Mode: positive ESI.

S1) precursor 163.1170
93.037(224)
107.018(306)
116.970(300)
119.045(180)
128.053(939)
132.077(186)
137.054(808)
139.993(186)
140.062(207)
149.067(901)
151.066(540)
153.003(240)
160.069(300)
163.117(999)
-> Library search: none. No formula scored well. RT 174 s.

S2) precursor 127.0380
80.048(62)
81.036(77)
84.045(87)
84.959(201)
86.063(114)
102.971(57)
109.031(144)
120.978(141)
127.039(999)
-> Ion formula probably C6H7O3+. RT 55 s.

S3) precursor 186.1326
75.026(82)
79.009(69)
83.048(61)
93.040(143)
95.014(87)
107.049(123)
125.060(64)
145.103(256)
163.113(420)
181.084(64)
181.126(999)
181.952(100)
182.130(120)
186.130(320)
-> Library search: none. No formula scored well. RT 125 s.

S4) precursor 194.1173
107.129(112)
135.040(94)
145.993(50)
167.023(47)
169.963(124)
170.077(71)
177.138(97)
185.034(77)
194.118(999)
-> Ion formula probably C11H16NO2+. RT 95 s.

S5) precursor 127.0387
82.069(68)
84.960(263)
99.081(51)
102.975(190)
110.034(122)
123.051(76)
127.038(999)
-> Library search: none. No formula scored well. RT 107 s.

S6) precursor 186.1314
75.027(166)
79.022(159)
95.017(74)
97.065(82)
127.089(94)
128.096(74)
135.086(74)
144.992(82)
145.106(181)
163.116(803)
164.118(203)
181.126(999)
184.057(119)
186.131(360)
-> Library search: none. No formula scored well. RT 133 s.

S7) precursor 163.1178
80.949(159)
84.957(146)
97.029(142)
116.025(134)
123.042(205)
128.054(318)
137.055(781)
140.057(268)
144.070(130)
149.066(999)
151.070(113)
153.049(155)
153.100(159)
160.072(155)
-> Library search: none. No formula scored well. RT 175 s.

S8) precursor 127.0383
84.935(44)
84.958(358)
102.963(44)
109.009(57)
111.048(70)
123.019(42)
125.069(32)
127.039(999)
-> Ion formula probably C6H7O3+. A better scan would help confirm this. RT 42 s.

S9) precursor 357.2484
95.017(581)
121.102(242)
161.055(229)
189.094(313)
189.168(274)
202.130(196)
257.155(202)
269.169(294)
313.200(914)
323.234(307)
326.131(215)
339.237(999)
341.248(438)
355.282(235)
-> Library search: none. No formula scored well. Losses from the precursor: H2O to 339.237. Small ions: 121.102 C9H13+. RT 223 s.

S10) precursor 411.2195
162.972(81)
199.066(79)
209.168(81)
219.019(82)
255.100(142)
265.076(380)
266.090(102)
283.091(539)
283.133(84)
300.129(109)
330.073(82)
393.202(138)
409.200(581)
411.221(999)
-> Ion formula probably C23H28FN4O2+. RT 191 s.

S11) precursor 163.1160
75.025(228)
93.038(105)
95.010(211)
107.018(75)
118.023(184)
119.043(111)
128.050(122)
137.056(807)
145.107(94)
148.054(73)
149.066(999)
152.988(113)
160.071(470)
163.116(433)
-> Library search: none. No formula scored well. RT 195 s.

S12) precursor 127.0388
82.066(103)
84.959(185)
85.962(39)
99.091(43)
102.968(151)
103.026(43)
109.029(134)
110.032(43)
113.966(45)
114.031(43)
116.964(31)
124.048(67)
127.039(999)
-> Ion formula probably C6H7O3+. The call may need more than this one scan. RT 82 s.

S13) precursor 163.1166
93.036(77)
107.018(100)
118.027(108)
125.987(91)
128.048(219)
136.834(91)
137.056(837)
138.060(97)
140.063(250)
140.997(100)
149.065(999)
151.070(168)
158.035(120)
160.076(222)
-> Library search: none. No formula scored well. RT 183 s.

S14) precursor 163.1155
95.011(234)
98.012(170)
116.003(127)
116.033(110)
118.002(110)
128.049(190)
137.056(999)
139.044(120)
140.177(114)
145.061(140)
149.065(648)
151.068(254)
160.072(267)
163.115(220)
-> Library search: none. No formula scored well. RT 184 s.

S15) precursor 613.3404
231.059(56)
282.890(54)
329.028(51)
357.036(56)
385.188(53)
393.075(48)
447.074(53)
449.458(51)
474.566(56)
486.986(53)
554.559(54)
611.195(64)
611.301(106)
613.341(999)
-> Ion formula probably C26H54NaO14+. Another ion of the same compound would help confirm this. RT 170 s.

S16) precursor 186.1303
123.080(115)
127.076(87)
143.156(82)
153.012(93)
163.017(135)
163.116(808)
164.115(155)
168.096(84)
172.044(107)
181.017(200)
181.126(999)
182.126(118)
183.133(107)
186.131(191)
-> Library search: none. No formula scored well. RT 126 s.

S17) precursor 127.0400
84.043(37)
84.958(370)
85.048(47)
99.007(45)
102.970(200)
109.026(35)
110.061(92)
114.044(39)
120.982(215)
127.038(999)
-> Likely inorganic or metal-containing ion. (p = 0.80). RT 92 s.

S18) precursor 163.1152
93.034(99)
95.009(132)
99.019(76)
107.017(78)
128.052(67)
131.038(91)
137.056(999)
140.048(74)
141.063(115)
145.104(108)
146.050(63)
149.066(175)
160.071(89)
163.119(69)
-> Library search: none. No formula scored well. Losses from the precursor: H2O to 145.104. RT 172 s.

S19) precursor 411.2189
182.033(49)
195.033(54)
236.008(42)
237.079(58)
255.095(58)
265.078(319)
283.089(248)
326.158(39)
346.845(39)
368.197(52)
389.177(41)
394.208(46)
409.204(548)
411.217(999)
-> Ion formula probably C23H28FN4O2+. (p = 0.58). RT 206 s.
Fragment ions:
  411.217 C23H28FN4O2+ (precursor)
  283.089 C16H12FN2O2+
  265.078 C16H10FN2O+
  195.033 C7H4FN4O2+
Ranked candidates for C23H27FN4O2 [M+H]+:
  CCC(C)NC1CN(C(=O)c2cc(CC3=NNC(O)c4ccccc43)ccc2F)C1 (10%)
  Cc1[nH]c(C=C2C(=O)Nc3ccc(F)cc32)c(C)c1C(=O)NCCCN1CCCC1 (in silico) (5%)
  none of these (85%)

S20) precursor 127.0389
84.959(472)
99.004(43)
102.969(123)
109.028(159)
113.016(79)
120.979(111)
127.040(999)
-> Likely inorganic or metal-containing ion. (p = 0.80). RT 35 s.

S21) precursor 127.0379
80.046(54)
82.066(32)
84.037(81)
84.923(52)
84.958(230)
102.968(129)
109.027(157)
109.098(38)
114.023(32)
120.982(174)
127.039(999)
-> Likely inorganic or metal-containing ion. (p = 0.80). RT 88 s.

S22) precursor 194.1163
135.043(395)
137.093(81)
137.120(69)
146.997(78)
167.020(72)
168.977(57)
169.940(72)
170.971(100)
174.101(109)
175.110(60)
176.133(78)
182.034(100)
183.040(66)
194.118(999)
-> Composition C11H16NO2+; not identified further. A better scan would help confirm this. RT 87 s.

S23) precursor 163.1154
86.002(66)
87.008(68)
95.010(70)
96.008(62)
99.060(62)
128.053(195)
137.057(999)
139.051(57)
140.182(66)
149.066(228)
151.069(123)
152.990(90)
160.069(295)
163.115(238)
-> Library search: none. No formula scored well. RT 196 s.

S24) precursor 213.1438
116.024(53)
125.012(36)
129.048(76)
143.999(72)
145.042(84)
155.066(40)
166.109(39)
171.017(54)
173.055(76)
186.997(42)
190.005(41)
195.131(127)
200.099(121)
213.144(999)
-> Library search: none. No formula scored well. RT 182 s.

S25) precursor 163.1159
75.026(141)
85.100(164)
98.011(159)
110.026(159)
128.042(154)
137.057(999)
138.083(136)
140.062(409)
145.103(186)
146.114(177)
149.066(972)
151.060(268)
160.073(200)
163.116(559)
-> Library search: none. No formula scored well. Small ions: 85.100 C6H13+. RT 184 s.

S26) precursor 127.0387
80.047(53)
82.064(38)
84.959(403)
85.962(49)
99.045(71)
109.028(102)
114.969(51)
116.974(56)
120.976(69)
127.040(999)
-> Ion formula probably C6H7O3+. RT 34 s.

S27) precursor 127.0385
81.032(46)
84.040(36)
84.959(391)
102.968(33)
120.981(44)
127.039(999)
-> Ion formula probably C6H7O3+. A better scan would help confirm this. RT 43 s.

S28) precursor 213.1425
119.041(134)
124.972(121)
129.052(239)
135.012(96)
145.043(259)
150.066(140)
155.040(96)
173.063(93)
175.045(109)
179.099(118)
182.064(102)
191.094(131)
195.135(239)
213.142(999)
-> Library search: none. No formula scored well. RT 180 s.

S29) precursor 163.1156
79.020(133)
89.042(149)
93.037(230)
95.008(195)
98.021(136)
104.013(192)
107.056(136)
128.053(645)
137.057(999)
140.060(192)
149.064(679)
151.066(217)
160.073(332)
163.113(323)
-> Ion formula probably C8H19OS+. The call may need more than this one scan. Some main peaks are unassigned, so the spectrum may be mixed. RT 185 s.

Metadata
Acquired on: impact
Method: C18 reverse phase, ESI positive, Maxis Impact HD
Run type: blank
Project: Malawi Legume Study
Keywords: Stool, metabolomics
